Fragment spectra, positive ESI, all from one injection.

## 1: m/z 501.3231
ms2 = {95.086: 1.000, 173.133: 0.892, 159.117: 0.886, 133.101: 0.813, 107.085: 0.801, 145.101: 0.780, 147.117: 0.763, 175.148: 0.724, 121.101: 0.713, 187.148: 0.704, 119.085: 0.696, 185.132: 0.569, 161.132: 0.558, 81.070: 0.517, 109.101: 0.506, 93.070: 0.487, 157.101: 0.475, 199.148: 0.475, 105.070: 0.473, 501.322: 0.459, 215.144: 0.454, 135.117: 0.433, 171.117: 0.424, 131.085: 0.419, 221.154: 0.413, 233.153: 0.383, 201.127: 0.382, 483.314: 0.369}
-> Mass differences fit H2O to 483.314. Low-mass fragments fit 173.133 C13H17+, 171.117 C13H15+, 161.132 C12H17+, 159.117 C12H15+, 157.101 C12H13+, 147.117 C11H15+, 145.101 C11H13+, 135.117 C10H15+, 133.101 C10H13+, 131.085 C10H11+, 119.085 C9H11+, 109.101 C8H13+, 107.085 C8H11+, 105.070 C8H9+, 95.086 C7H11+, 93.070 C7H9+, 81.070 C6H9+. Formula: undetermined. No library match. RT 3.8 min.

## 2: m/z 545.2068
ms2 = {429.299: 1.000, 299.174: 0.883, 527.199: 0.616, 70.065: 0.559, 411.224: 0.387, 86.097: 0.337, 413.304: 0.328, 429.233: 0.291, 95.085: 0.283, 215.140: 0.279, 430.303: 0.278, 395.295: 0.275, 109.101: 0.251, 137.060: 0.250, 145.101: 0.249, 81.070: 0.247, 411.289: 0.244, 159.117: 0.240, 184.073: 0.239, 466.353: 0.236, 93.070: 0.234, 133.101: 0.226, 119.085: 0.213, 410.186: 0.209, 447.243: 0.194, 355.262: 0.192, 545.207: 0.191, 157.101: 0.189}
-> Low-mass fragments fit 159.117 C12H15+, 157.101 C12H13+, 145.101 C11H13+, 133.101 C10H13+, 119.085 C9H11+, 109.101 C8H13+, 95.085 C7H11+, 93.070 C7H9+, 86.097 C5H12N+, 81.070 C6H9+, 70.065 C4H8N+. Commonly read as 70.065 (proline immonium), though other structures fit. Formula: undetermined. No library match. RT 3.7 min.

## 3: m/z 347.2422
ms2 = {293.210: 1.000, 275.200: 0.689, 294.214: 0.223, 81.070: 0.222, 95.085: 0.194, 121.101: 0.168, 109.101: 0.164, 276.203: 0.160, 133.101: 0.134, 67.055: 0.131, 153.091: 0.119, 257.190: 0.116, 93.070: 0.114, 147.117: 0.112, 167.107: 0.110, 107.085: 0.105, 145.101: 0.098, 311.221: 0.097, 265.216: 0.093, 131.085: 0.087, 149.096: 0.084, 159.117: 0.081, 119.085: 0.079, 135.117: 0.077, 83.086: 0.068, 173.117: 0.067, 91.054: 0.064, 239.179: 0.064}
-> Ion C18H35O6+, likely [M+H]+ of C18H34O6; structure open. RT 3.7 min.
Peak assignments: 67.055 C5H7+ | 81.070 C6H9+ | 83.086 C6H11+ | 91.054 C7H7+ | 93.070 C7H9+ | 95.085 C7H11+ | 107.085 C8H11+ | 109.101 C8H13+ | 119.085 C9H11+ | 131.085 C10H11+ | 133.101 C10H13+ | 135.117 C10H15+ | 145.101 C11H13+ | 147.117 C11H15+ | 149.096 C10H13O+ | 153.091 C9H13O2+ | 159.117 C12H15+ | 167.107 C10H15O2+ | 173.117 C9H17O3+ | 257.190 C18H25O+ loss of H10O5 | 265.216 C17H29O2+ loss of CH6O4 | 275.200 C18H27O2+ loss of H8O4 | 293.210 C18H29O3+ loss of 3 H2O | 311.221 C18H31O4+ loss of 2 H2O
Possible structures for C18H34O6 [M+H]+ (probability): Phloionic acid, O=C(O)CCCCCCCC(O)C(O)CCCCCCCC(=O)O (30%) | none of these (70%)

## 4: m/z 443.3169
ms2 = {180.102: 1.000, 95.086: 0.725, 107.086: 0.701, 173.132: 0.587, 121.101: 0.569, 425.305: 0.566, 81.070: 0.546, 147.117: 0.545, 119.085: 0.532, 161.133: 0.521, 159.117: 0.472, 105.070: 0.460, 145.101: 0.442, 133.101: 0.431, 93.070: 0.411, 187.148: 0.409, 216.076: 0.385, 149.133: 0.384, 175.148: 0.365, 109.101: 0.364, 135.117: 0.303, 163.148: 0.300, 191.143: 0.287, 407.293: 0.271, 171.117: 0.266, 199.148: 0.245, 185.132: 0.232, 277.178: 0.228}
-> The ion is C28H43O4+. RT 3.9 min.
Peak assignments: 81.070 C6H9+ | 93.070 C7H9+ | 95.086 C7H11+ | 105.070 C8H9+ | 107.086 C8H11+ | 109.101 C8H13+ | 119.085 C9H11+ | 133.101 C10H13+ | 135.117 C10H15+ | 145.101 C11H13+ | 147.117 C11H15+ | 149.133 C11H17+ | 159.117 C12H15+ | 161.133 C12H17+ | 163.148 C12H19+ | 171.117 C13H15+ | 173.132 C13H17+ | 175.148 C13H19+ | 185.132 C14H17+ | 187.148 C14H19+ | 191.143 C13H19O+ | 199.148 C15H19+ | 277.178 C17H25O3+ | 407.293 C28H39O2+ loss of 2 H2O | 425.305 C28H41O3+ loss of H2O

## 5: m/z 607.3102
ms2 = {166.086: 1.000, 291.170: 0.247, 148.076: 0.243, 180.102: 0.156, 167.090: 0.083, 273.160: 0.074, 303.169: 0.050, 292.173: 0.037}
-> Best ion formula, uncertain: C33H43N4O7+. RT 3.9 min.
Peak assignments: 148.076 C9H10NO+ | 166.086 C9H12NO2+ | 180.102 C10H14NO2+ | 273.160 C16H21N2O2+ | 291.170 C16H23N2O3+ | 303.169 C17H23N2O3+

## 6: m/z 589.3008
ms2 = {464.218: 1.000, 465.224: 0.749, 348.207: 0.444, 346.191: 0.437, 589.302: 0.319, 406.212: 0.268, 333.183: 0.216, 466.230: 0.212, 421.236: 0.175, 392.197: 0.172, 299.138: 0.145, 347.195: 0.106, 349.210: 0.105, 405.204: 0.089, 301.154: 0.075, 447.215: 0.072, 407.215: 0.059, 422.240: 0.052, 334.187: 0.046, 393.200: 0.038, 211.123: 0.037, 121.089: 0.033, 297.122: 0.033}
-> Ion C33H41N4O6+, likely [M+H]+ of C33H40N4O6; structure open. Likely class: Tetrapyrroles and derivatives. RT 3.7 min.
Peak assignments: 299.138 C17H19N2O3+ | 301.154 C17H21N2O3+ | 346.191 C22H24N3O+ | 348.207 C22H26N3O+ | 392.197 C23H26N3O3+ | 406.212 C24H28N3O3+ | 464.218 C26H30N3O5+ | 465.224 C26H31N3O5+• | 589.302 precursor
Possible structures for C33H40N4O6 [M+H]+ (probability): CC=C1C(=CC2=NC(=Cc3[nH]c(CC4NC(=O)C(CC)=C4C)c(C)c3CCC(=O)O)C(CCC(=O)O)=C2C)NC(=O)C1C (in silico) (10%) | none of these (90%)

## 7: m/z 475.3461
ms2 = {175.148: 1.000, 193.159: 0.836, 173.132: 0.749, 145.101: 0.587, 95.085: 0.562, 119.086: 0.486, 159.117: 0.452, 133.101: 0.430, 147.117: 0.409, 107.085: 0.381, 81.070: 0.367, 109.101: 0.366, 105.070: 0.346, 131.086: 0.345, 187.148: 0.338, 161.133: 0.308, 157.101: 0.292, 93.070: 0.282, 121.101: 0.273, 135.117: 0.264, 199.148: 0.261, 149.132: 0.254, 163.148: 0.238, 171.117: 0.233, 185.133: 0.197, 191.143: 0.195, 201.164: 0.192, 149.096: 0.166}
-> Low-mass fragments fit 173.132 C13H17+, 171.117 C13H15+, 163.148 C12H19+, 161.133 C12H17+, 159.117 C12H15+, 157.101 C12H13+, 149.132 C11H17+, 149.096 C10H13O+, 147.117 C11H15+, 145.101 C11H13+, 135.117 C10H15+, 133.101 C10H13+, 131.086 C10H11+, 119.086 C9H11+, 109.101 C8H13+, 107.085 C8H11+, 105.070 C8H9+, 95.085 C7H11+, 93.070 C7H9+, 81.070 C6H9+. Ranked ion formulas (unconfirmed): C26H51O5S+ (score 0.09, explains 100%). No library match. RT 3.9 min.

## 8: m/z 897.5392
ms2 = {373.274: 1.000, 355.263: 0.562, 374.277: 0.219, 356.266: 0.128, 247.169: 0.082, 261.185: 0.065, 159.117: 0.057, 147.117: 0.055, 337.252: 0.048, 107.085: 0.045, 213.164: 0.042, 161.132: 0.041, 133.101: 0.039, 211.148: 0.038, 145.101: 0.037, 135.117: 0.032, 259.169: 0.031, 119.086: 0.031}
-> Best ion formula, uncertain: C48H78N2NaO12+. This ion alone may not settle the call. RT 3.8 min.
Peak assignments: 107.085 C8H11+ | 147.117 C11H15+ | 159.117 C12H15+ | 161.132 C12H17+ | 213.164 C16H21+ | 247.169 C16H23O2+ | 261.185 C17H25O2+ | 355.263 C24H35O2+ | 373.274 C24H37O3+

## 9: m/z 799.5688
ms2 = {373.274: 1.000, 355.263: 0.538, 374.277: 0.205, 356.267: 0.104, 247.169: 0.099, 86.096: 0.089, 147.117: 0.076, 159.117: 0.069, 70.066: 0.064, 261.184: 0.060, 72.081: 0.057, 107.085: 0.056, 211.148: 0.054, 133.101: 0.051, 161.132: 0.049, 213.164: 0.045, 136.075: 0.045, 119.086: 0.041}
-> Best ion formula, uncertain: C48H79O9+. This ion alone may not settle the call. RT 3.8 min.
Peak assignments: 107.085 C8H11+ | 119.086 C9H11+ | 133.101 C10H13+ | 147.117 C11H15+ | 159.117 C12H15+ | 161.132 C12H17+ | 211.148 C16H19+ | 213.164 C16H21+ | 247.169 C16H23O2+ | 261.184 C17H25O2+ | 355.263 C24H35O2+ | 373.274 C24H37O3+

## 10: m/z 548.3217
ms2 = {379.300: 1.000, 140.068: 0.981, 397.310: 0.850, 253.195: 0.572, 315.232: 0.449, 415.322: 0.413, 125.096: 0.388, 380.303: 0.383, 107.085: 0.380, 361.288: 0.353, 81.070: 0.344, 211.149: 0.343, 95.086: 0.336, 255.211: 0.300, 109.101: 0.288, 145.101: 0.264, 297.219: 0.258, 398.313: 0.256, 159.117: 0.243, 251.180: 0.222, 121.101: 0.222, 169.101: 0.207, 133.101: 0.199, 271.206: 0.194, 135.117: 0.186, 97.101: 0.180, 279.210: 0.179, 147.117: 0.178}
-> Best ion formula, uncertain: C27H50NO8S+. RT 3.9 min.
Peak assignments: 81.070 C6H9+ | 95.086 C7H11+ | 97.101 C7H13+ | 107.085 C8H11+ | 109.101 C8H13+ | 125.096 C8H13O+ | 133.101 C10H13+ | 135.117 C10H15+ | 145.101 C11H13+ | 147.117 C11H15+ | 159.117 C12H15+ | 169.101 C13H13+ | 211.149 C16H19+ | 251.180 C19H23+ | 253.195 C19H25+ | 255.211 C19H27+ | 271.206 C19H27O+ | 279.210 C21H27+ | 415.322 C24H47O3S+

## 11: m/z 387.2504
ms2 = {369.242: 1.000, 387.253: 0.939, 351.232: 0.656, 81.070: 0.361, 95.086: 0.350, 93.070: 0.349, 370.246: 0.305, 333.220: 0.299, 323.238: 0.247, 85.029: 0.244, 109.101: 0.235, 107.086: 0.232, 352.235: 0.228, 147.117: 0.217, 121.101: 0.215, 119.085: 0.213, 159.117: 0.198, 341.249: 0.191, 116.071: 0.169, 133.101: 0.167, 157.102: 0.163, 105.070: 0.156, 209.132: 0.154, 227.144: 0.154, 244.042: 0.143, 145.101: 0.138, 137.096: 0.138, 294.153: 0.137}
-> Best ion formula, uncertain: C24H35O4+. RT 3.9 min.
Peak assignments: 81.070 C6H9+ | 85.029 C4H5O2+ | 93.070 C7H9+ | 95.086 C7H11+ | 105.070 C8H9+ | 107.086 C8H11+ | 109.101 C8H13+ | 119.085 C9H11+ | 133.101 C10H13+ | 137.096 C9H13O+ | 145.101 C11H13+ | 147.117 C11H15+ | 157.102 C12H13+ | 159.117 C12H15+ | 209.132 C16H17+ | 227.144 C16H19O+ | 323.238 C23H31O+ loss of CH2O2 + H2O | 333.220 C24H29O+ loss of 3 H2O | 341.249 C23H33O2+ loss of CH2O2 | 351.232 C24H31O2+ loss of 2 H2O | 369.242 C24H33O3+ loss of H2O | 387.253 precursor

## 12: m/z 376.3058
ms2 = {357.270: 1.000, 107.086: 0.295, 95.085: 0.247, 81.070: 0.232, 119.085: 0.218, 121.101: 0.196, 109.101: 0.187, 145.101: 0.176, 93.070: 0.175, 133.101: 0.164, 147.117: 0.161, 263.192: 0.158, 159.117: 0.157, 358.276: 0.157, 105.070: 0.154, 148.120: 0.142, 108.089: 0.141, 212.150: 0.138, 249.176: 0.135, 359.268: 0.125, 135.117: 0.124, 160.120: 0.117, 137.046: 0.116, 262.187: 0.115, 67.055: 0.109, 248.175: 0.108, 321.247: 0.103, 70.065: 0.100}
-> Best ion formula, uncertain: C20H42NO5+. This scan alone may not settle the call. RT 3.8 min.
Peak assignments: 67.055 C5H7+ | 70.065 C4H8N+ | 81.070 C6H9+ | 93.070 C7H9+ | 95.085 C7H11+ | 105.070 C8H9+ | 107.086 C8H11+ | 109.101 C8H13+ | 119.085 C9H11+ | 133.101 C10H13+ | 135.117 C10H15+ | 145.101 C11H13+ | 147.117 C11H15+ | 159.117 C12H15+

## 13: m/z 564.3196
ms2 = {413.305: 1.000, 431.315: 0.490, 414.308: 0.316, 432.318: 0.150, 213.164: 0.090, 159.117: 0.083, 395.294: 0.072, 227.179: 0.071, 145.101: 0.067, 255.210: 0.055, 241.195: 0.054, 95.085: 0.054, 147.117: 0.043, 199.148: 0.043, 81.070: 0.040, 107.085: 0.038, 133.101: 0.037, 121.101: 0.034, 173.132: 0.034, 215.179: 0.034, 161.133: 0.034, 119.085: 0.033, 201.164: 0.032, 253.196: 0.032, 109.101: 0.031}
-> Ion C27H50NO9S+, likely [M+NH4]+ of C27H46O9S; structure open. RT 3.8 min.

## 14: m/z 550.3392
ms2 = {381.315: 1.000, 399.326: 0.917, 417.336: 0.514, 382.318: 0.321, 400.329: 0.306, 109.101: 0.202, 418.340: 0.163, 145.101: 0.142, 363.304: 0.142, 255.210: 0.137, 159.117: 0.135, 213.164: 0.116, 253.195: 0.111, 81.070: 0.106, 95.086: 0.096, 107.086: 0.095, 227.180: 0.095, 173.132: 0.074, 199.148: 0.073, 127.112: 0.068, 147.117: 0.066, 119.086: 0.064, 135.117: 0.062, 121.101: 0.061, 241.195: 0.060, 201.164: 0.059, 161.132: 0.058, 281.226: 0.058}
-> Ion C27H52NO8S+, likely [M+NH4]+ of C27H48O8S; structure open. RT 3.8 min.

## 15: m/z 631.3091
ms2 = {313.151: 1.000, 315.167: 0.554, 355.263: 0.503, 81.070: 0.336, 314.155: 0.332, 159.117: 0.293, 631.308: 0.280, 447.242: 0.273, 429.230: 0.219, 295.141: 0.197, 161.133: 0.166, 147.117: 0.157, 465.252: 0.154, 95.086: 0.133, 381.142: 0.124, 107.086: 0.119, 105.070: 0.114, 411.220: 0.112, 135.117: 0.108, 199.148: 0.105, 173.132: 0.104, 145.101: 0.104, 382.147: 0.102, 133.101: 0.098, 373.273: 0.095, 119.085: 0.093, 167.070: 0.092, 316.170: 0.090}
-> Ion C33H44N4NaO7+, likely [M+Na]+ of C33H44N4O7; structure open. This ion alone may not settle the call. RT 3.9 min.
Peak assignments: 81.070 C6H9+ | 95.086 C7H11+ | 105.070 C8H9+ | 107.086 C8H11+ | 119.085 C9H11+ | 133.101 C10H13+ | 135.117 C10H15+ | 145.101 C11H13+ | 147.117 C11H15+ | 159.117 C12H15+ | 161.133 C12H17+ | 167.070 C9H11O3+ | 173.132 C13H17+ | 199.148 C15H19+ | 355.263 C24H35O2+ | 631.308 precursor

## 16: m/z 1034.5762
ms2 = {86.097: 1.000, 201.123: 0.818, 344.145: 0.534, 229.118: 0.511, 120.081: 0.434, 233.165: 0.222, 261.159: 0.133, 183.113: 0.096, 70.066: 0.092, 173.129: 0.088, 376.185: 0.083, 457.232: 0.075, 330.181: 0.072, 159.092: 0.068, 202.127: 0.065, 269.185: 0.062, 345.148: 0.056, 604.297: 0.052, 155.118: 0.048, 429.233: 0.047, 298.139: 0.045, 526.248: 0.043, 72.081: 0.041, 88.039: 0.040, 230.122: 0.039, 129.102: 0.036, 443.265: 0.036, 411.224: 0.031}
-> Best ion formula, uncertain: C49H80N9O15+. RT 3.9 min.
Peak assignments: 70.066 C4H8N+ | 72.081 C4H10N+ | 86.097 C5H12N+ | 88.039 C3H6NO2+ | 120.081 C8H10N+ | 155.118 C8H15N2O+ | 159.092 C10H11N2+ | 173.129 C8H17N2O2+ | 183.113 C9H15N2O2+ | 201.123 C9H17N2O3+ | 233.165 C14H21N2O+ | 261.159 C15H21N2O2+ | 269.185 C14H25N2O3+ | 330.181 C18H24N3O3+

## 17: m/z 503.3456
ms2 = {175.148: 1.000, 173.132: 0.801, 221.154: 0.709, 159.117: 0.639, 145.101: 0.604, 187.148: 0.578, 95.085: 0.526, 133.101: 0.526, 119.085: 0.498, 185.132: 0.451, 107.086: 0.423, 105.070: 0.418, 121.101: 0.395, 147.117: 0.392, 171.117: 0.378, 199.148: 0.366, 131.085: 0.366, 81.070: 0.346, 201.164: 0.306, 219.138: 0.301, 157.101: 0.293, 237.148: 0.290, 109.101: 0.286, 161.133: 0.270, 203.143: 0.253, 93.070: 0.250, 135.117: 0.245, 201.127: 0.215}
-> Low-mass fragments fit 173.132 C13H17+, 171.117 C13H15+, 161.133 C12H17+, 159.117 C12H15+, 157.101 C12H13+, 147.117 C11H15+, 145.101 C11H13+, 135.117 C10H15+, 133.101 C10H13+, 131.085 C10H11+, 119.085 C9H11+, 109.101 C8H13+, 107.086 C8H11+, 105.070 C8H9+, 95.085 C7H11+, 93.070 C7H9+, 81.070 C6H9+. Ranked ion formulas (unconfirmed): C29H47N2O5+ (score 0.12, explains 100%). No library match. RT 3.8 min.

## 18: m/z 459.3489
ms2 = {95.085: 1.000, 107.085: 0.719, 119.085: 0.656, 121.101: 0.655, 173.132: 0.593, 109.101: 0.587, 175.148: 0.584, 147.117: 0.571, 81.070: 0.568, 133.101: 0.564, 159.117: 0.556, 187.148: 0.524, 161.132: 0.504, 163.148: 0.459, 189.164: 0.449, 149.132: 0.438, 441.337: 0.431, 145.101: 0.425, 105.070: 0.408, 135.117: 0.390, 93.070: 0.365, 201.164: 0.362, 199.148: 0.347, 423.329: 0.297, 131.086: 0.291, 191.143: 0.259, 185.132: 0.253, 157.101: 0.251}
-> Mass differences fit H2O to 441.337, 2 H2O to 423.329. Low-mass fragments fit 173.132 C13H17+, 163.148 C12H19+, 161.132 C12H17+, 159.117 C12H15+, 157.101 C12H13+, 149.132 C11H17+, 147.117 C11H15+, 145.101 C11H13+, 135.117 C10H15+, 133.101 C10H13+, 131.086 C10H11+, 119.085 C9H11+, 109.101 C8H13+, 107.085 C8H11+, 105.070 C8H9+, 95.085 C7H11+, 93.070 C7H9+, 81.070 C6H9+. Formula: undetermined. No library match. RT 3.7 min.

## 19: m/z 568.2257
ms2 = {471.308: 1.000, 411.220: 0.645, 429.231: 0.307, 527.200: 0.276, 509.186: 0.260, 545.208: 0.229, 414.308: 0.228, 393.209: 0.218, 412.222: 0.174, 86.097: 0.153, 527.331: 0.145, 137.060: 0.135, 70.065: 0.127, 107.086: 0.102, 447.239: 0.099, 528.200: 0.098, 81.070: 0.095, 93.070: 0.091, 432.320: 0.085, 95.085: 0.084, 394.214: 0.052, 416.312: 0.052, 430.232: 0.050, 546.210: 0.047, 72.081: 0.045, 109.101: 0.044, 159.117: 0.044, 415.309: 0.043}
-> Low-mass fragments fit 107.086 C8H11+, 95.085 C7H11+, 93.070 C7H9+, 86.097 C5H12N+, 81.070 C6H9+, 70.065 C4H8N+. Commonly read as 86.097 (leucine or isoleucine immonium), though other structures fit. Formula: undetermined. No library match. RT 3.8 min.

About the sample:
Organism: Mus musculus
Mass spectrometer: Q Exactive
Study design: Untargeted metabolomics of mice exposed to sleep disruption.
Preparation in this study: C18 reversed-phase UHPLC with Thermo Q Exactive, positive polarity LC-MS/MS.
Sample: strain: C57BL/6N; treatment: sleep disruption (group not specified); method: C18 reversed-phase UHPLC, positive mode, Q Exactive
Project: ONR MouseStudy
